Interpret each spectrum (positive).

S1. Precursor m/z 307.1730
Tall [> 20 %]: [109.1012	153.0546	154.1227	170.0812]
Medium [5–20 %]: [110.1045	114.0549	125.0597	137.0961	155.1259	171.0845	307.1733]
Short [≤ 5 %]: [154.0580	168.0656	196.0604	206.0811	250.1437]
By mass alone: 170.0812 C8H12NO3+, 154.1227 C9H16NO+, 137.0961 C9H13O+, 125.0597 C7H9O2+, 114.0549 C5H8NO2+, 109.1012 C8H13+. Formula: undetermined. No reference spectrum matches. tR 238 s.

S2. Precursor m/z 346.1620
Tall [> 20 %]: [192.0630 [C8H11NNaO3+]	248.0893 [C11H15NNaO4+ (C6H10O lost)]	304.1518 [C15H23NNaO4+ (C2H2O lost)]	305.1552	346.1625 [precursor]]
Medium [5–20 %]: [287.1254 [C15H20NaO4+ (C2H5NO lost)]]
Ion formula probably C17H25NNaO5+. (p = 0.58). tR 238 s.

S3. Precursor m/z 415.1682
Tall [> 20 %]: [145.1012 [C11H13+]	270.1310 [C17H20NS+]]
Medium [5–20 %]: [126.0372 [C6H8NS+]	136.0215 [C7H6NS+]	146.0448 [C5H8NO4+]	162.0372 [C9H8NS+]	176.0530 [C10H10NS+]	188.0528 [C11H10NS+]	271.1343	286.1259 [C17H20NOS+]	415.1687 [precursor]]
Short [≤ 5 %]: [200.0526]
Ion C22H27N2O4S+, likely [M+H]+ of C22H26N2O4S; structure open. (p = 0.82). tR 242 s.

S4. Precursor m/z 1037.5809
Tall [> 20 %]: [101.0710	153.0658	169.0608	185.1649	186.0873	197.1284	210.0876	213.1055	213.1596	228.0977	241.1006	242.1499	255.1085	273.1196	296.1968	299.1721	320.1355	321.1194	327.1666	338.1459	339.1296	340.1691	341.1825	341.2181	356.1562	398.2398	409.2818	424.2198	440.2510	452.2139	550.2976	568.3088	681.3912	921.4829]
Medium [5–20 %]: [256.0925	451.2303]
By mass alone: 169.0608 C7H9N2O3+, 153.0658 C7H9N2O2+, 101.0710 C4H9N2O+. Formula: undetermined. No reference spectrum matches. tR 243 s.

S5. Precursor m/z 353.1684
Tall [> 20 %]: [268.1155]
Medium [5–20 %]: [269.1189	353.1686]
Tentative formulas, best first: C21H25N2OS+ (score 0.87, explains 72%). If right, neutral C21H24N2OS, [M+H]+. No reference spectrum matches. tR 245 s.

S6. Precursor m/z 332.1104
Tall [> 20 %]: [314.0999 [C15H17NNaO5+ (H2O lost)]	332.1106 [precursor]]
Medium [5–20 %]: [123.0805 [C8H11O+]	169.0862 [C9H13O3+]	288.1419	315.1034]
Short [≤ 5 %]: [109.0649 [C7H9O+]	111.0805	115.0754	145.1010	200.0932	269.1390	289.1446	291.1203	291.1568	315.0859]
Ion formula probably C15H19NNaO6+. (p = 0.57). tR 246 s.

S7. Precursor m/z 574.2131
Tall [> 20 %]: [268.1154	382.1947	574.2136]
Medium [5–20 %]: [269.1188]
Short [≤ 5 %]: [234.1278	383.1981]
Tentative formulas, best first: C26H40NO9S2+ (score 0.21, explains 100%). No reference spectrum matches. tR 247 s.

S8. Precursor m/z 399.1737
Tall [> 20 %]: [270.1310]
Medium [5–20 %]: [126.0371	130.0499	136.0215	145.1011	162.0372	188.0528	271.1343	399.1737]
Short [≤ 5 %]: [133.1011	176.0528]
Neutral losses: C5H7NO3 to 270.1310. Tentative formulas, best first: C22H27N2O3S+ (score 0.84, explains 94%). If right, neutral C22H26N2O3S, [M+H]+. If C22H27N2O3S+: fragment formulas: 270.1310 C17H20NS+, 188.0528 C11H10NS+, 176.0528 C10H10NS+, 162.0372 C9H8NS+, 145.1011 C11H13+, 136.0215 C7H6NS+, 130.0499 C5H8NO3+, 126.0371 C6H8NS+. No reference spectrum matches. tR 249 s.

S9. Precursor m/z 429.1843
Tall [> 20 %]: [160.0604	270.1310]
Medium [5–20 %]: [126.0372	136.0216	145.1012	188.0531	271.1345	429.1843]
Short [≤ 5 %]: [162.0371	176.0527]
Tentative formulas, best first: C23H29N2O4S+ (score 0.77, explains 100%). If right, neutral C23H28N2O4S, [M+H]+. If C23H29N2O4S+: fragment formulas: 270.1310 C17H20NS+, 188.0531 C11H10NS+, 162.0371 C9H8NS+, 160.0604 C6H10NO4+, 145.1012 C11H13+, 136.0216 C7H6NS+, 126.0372 C6H8NS+. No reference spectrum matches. tR 253 s.

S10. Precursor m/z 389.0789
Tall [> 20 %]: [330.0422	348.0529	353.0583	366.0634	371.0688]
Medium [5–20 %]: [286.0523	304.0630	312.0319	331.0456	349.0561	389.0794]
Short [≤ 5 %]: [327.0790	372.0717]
Neutral losses: H2O to 371.0688, 2 H2O to 353.0583. Formula: undetermined. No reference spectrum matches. tR 260 s.

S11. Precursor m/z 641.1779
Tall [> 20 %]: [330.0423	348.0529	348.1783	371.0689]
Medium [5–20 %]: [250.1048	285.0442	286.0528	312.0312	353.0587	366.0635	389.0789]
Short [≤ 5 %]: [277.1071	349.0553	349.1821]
Tentative formulas, best first: C22H33N4O18+ (score 0.14, explains 94%). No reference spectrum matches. tR 261 s.

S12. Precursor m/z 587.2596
Tall [> 20 %]: [277.1070 [C15H17O5+]]
Medium [5–20 %]: [165.0910 [C10H13O2+]	172.0604 [C7H10NO4+]	235.0965 [C13H15O4+]	259.0965 [C15H15O4+]	276.1230 [C15H18NO4+]	278.1103	294.1335 [C15H20NO5+]]
Short [≤ 5 %]: [175.0753	217.0859 [C13H13O3+]	249.1121 [C14H17O4+]]
Ion C30H39N2O10+, likely [2M+H]+ of C15H19NO5; structure open. This ion alone may not settle the call. (p = 0.88). tR 261 s.

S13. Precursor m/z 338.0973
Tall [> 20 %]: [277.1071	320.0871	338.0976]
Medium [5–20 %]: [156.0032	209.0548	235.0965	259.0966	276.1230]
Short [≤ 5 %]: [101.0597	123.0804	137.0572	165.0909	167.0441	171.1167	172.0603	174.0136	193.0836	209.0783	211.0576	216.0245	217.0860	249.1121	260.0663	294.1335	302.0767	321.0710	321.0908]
Neutral losses: H2O to 320.0871, C5H7NO3 to 209.0548. By mass alone: 123.0804 C8H11O+. Formula: undetermined. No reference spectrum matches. tR 262 s.

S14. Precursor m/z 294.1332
Tall [> 20 %]: [175.0751 [C11H11O2+]	217.0857 [C13H13O3+ (C2H7NO2 lost)]	235.0962 [C13H15O4+ (C2H5NO lost)]	249.1118 [C14H17O4+ (CH3NO lost)]	259.0962 [C15H15O4+ (H2O + NH3 lost)]	277.1067 [C15H17O5+ (NH3 lost)]]
Medium [5–20 %]: [112.0391 [C5H6NO2+]	149.0595 [C9H9O2+]	165.0909 [C10H13O2+]	172.0602 [C7H10NO4+]	216.1017 [C13H14NO2+ (C2H6O3 lost)]	236.0995	276.1227 [C15H18NO4+ (H2O lost)]	278.1100]
Short [≤ 5 %]: [154.0497 [C7H8NO3+]	189.0908	241.0855	260.0995]
[M+H]+ of C15H19NO5; a weak lead is Phenatic acid A, Cc1cc(C)c(O)c(C(=O)CC(CC(N)=O)CC(=O)O)c1 or something close to it. (p = 0.51). tR 264 s.
Ranked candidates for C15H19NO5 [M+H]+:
- Phenatic acid A, Cc1cc(C)c(O)c(C(=O)CC(CC(N)=O)CC(=O)O)c1 (0.35)
- CC1CC(C)C(O)=C(C(=O)CC2CC(=O)NC(=O)C2)C1=O (0.05)
- something else (0.60)

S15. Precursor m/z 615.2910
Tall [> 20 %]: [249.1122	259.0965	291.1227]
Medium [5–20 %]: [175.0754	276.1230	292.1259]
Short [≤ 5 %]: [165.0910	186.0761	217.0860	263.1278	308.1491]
Tentative formulas, best first: C32H43N2O10+ (score 0.29, explains 98%). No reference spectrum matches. tR 309 s.

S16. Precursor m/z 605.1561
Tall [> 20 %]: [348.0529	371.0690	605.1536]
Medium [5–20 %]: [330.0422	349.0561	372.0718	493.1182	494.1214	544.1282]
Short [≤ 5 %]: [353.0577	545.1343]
Tentative formulas, best first: C29H30N2NaO9S+ (score 0.12, explains 100%). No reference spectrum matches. tR 317 s.

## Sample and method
Sample origin: Streptomyces sp.
MS platform: Q Exactive
Study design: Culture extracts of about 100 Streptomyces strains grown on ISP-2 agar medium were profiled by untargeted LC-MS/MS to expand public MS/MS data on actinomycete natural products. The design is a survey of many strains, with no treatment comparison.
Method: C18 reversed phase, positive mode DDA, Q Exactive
Material: culture extract
Medium: ISP-2 agar
Extract: methanol
Time: 14 days
Data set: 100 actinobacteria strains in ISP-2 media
